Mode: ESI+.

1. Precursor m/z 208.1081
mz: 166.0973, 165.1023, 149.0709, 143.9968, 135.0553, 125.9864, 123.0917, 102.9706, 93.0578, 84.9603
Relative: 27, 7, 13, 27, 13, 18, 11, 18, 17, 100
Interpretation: Tentative composition C10H14N3O2+. The call may need more than this one scan. Much of the strong signal is not assigned to this ion. Retention time: 3.4 min.

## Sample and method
Study organism: Water
Preparation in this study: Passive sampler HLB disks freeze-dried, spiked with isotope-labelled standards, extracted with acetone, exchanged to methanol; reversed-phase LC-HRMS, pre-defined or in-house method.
Material: drinking water passive sampler extract
Method: in-house method, reversed-phase LC-HRMS
Repository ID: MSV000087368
